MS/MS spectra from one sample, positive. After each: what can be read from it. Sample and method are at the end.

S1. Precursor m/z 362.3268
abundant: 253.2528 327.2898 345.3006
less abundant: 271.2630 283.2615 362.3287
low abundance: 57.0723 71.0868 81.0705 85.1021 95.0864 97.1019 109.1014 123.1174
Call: Likely the lipid MG 17:0 (C20H40O4, [M+NH4]+). Observed at 194 s.
Peaks:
95.0864 C7H11+
253.2528 C17H33O+
271.2630 C17H35O2+
283.2615 C18H35O2+
327.2898 C20H39O3+
345.3006 C20H41O4+
362.3287 precursor

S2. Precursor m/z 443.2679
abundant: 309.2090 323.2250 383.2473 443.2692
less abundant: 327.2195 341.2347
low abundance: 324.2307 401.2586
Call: Precursor loses C2H4O2 to 383.2473. Tentative formulas, best first: C29H35N2O2+ 0.47; C20H45O6P2+ 0.11. Observed at 195 s.

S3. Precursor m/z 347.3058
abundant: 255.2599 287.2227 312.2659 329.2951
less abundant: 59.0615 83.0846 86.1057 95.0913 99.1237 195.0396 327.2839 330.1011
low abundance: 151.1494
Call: The ion is C20H41O4+. The selected precursor is its M+2 isotope peak. Observed at 197 s.

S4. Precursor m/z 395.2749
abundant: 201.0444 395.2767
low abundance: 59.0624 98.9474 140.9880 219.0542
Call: The ion is C21H40NaO5+. Another ion of the same compound would help confirm this. Observed at 198 s.

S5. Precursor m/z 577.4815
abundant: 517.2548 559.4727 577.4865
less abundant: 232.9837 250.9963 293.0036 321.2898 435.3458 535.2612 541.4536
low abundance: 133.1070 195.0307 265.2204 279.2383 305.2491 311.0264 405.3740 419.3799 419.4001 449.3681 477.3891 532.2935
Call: Ion formula probably C36H65O5+. This scan alone may not settle the call. Much of the strong signal is not assigned to this ion. Observed at 198 s.

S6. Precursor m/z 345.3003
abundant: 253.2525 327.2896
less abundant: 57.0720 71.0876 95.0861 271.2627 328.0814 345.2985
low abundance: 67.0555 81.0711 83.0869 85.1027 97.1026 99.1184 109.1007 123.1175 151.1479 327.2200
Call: A weak lead: MG 17:0, C20H40O4, [M+H]+. Observed at 199 s.
Peaks:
95.0861 C7H11+
253.2525 C17H33O+
271.2627 C17H35O2+
327.2896 C20H39O3+
345.2985 precursor

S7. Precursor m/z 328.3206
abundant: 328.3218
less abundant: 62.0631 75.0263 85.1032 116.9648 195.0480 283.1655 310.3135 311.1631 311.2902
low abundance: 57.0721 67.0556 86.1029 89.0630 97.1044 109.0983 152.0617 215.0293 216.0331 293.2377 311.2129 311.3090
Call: The ion is C20H42NO2+. Observed at 202 s.

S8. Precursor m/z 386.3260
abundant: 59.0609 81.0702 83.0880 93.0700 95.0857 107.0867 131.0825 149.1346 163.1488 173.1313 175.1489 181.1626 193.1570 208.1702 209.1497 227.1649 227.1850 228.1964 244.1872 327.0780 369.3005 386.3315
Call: Precursor loses NH3 to 369.3005. Fragments with one fitting formula: 163.1488 C12H19+, 107.0867 C8H11+, 95.0857 C7H11+, 93.0700 C7H9+, 81.0702 C6H9+, 59.0609 C2H7N2+. Observed at 202 s.

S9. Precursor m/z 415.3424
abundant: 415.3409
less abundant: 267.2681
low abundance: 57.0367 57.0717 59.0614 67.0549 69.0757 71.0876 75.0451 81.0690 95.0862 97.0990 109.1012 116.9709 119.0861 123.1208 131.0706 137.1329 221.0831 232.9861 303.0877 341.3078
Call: Ion C24H47O5+, likely [M+H]+ of C24H46O5; structure open. Observed at 203 s.
Peaks:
67.0549 C5H7+
75.0451 C3H7O2+
81.0690 C6H9+
95.0862 C7H11+
109.1012 C8H13+
119.0861 C9H11+
131.0706 C6H11O3+
137.1329 C10H17+
267.2681 C18H35O+
415.3409 precursor

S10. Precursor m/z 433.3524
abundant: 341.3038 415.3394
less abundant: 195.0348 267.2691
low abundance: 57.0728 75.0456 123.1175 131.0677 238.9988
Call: [M+H]+ of C24H48O6; a weak lead is 3-(2,3-Dihydroxypropoxy)-2-hydroxypropyl stearate, CCCCCCCCCCCCCCCCCC(=O)OCC(O)COCC(O)CO or something close to it. Observed at 203 s.
Peaks:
267.2691 C18H35O+
341.3038 C21H41O3+
415.3394 C24H47O5+
Ranked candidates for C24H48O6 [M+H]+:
3-(2,3-Dihydroxypropoxy)-2-hydroxypropyl stearate, CCCCCCCCCCCCCCCCCC(=O)OCC(O)COCC(O)CO, p=0.64
CCCCCCCCCCCCCCCCCC(=O)OC(CO)COCC(O)CO, p=0.09
[2-(2,3-dihydroxypropoxy)-3-hydroxypropyl] octadecanoate, CCCCCCCCCCCCCCCCCC(=O)OCC(CO)OCC(O)CO, p=0.04
CC(C)CCCCCCCCCCCCCCC(=O)OCC(O)COCC(O)CO, p=0.03
something else, p=0.20

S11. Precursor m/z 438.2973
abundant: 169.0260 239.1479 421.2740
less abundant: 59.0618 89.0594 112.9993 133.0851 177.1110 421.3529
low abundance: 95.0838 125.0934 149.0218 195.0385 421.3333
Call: Precursor loses NH3 to 421.2740. Tentative formulas, best first: C21H45NO6P+ 0.75; C26H41NNaO3+ 0.22. If C21H45NO6P+: fragment formulas: 421.2740 C21H42O6P+, 169.0260 C4H10O5P+, 112.9993 CH6O4P+. Observed at 203 s.

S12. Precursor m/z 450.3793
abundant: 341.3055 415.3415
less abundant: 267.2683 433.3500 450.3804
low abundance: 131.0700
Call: [M+NH4]+ of C24H48O6; a weak lead is 3-(2,3-Dihydroxypropoxy)-2-hydroxypropyl stearate, CCCCCCCCCCCCCCCCCC(=O)OCC(O)COCC(O)CO or something close to it. Observed at 203 s.
Peaks:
341.3055 C21H41O3+
415.3415 C24H47O5+
433.3500 C24H49O6+
450.3804 precursor
Ranked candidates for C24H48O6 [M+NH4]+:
3-(2,3-Dihydroxypropoxy)-2-hydroxypropyl stearate, CCCCCCCCCCCCCCCCCC(=O)OCC(O)COCC(O)CO, p=0.65
CC(C)CCCCCCCCCCCCCCC(=O)OCC(O)COCC(O)CO, p=0.09
CCCCCCCCCCCCCCCCCC(=O)OC(CO)COCC(O)CO, p=0.04
[2-(2,3-dihydroxypropoxy)-3-hydroxypropyl] octadecanoate, CCCCCCCCCCCCCCCCCC(=O)OCC(CO)OCC(O)CO, p=0.04
something else, p=0.18

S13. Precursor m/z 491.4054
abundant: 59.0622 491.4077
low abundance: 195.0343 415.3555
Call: The ion is C26H55N2O6+. Another ion of the same compound would help confirm this. Observed at 203 s.

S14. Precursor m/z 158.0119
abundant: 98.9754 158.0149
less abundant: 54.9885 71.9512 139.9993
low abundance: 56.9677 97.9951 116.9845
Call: Reads as inorganic or metal-containing ion. Observed at 204 s.

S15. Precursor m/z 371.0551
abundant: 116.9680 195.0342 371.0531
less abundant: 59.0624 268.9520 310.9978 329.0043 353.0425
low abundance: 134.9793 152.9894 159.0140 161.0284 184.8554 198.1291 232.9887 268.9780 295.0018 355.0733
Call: Reads as metal adduct ion. This scan alone may not settle the call. Observed at 205 s.

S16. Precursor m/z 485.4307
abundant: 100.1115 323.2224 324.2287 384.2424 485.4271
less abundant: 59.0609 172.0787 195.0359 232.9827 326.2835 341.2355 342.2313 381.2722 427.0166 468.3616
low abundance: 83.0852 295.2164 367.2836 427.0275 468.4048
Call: Fragments with one fitting formula: 100.1115 C6H14N+, 59.0609 C2H7N2+. Observed at 205 s.

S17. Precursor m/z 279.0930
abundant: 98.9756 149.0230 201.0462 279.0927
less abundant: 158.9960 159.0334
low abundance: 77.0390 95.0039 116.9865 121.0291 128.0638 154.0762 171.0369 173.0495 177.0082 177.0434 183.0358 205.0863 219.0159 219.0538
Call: Triphenylphosphine oxide, O=P(c1ccccc1)(c1ccccc1)c1ccccc1 or a close isomer (C18H15OP, [M+H]+). Observed at 207 s.

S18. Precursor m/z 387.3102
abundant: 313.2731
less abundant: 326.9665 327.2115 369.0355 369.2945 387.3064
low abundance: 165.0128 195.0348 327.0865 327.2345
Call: Ion C22H43O5+, likely [M+H]+ of C22H42O5; structure open. Class: Glycerolipids. This scan alone may not settle the call. Observed at 210 s.
Peaks:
313.2731 C19H37O3+
387.3064 precursor

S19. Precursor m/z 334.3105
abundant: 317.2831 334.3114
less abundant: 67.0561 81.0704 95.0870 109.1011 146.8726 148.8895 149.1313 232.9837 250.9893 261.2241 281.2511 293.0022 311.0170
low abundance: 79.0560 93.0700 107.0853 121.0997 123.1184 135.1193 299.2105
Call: Ion formula probably C22H40NO+. This scan alone may not settle the call. Observed at 214 s.

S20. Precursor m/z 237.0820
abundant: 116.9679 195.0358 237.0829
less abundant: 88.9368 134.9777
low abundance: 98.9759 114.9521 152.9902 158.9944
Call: Probably not a sample metabolite as such: calcium adduct ion, CaC8H21O3S+. Observed at 215 s.

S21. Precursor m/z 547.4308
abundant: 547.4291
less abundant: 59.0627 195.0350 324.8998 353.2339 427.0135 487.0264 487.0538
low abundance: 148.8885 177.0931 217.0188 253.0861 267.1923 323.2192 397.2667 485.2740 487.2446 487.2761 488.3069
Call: Ion formula probably C29H59N2O7+. Another ion of the same compound would help confirm this. Observed at 216 s.

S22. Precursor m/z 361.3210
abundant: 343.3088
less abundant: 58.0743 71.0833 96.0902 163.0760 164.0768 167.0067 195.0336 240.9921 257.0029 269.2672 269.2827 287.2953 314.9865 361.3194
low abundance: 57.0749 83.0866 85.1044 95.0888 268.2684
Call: Ion formula probably C21H43O4+. The selected precursor is its M+2 isotope peak. Observed at 217 s.

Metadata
Species: Homo sapiens
Method: positive mode QTOF
Material: fasted plasma
Clinical group: bipolar disorder (type I)
Data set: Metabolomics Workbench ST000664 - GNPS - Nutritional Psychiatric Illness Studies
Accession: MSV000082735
